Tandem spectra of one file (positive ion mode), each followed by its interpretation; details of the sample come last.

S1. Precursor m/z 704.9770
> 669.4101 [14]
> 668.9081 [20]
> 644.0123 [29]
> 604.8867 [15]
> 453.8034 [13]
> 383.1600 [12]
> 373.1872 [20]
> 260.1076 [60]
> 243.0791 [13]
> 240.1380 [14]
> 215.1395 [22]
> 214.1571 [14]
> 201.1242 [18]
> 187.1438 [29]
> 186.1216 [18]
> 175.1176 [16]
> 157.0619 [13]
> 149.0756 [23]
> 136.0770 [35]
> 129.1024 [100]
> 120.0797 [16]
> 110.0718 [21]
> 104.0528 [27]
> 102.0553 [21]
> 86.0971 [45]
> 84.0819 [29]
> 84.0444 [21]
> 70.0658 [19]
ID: Small ions: 136.0770 C8H10NO+, 102.0553 C4H8NO2+, 86.0971 C5H12N+, 84.0819 C5H10N+, 84.0444 C4H6NO+, 70.0658 C4H8N+. Elutes at 4.0 min.

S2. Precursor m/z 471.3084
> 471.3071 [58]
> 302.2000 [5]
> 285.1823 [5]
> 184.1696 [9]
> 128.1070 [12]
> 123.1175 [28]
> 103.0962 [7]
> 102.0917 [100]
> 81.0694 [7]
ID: C24H43N2O7+; most likely C24H42N2O7 as [M+H]+. No structure assigned. Confidence 0.80. Elutes at 4.6 min.
Peak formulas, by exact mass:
  81.0694: C6H9+
  102.0917: C5H12NO+
  123.1175: C9H15+
  128.1070: C7H14NO+
  184.1696: C11H22NO+
  285.1823: C14H25N2O4+
  471.3071: C24H43N2O7+ (precursor)

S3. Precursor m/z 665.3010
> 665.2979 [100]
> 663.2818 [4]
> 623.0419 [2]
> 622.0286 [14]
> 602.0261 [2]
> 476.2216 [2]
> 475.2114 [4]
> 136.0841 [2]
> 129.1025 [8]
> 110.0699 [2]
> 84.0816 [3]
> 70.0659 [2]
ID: Small ions: 84.0816 C5H10N+, 70.0659 C4H8N+. Elutes at 4.0 min.

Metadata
Organism or sample type: Mus musculus
Instrument: impact
Preparation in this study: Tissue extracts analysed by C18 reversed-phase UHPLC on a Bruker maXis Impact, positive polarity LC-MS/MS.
Sample: treatment: Trichomonas colonization; material: uterus; method: C18 RP-UHPLC positive maXis Impact
Accession: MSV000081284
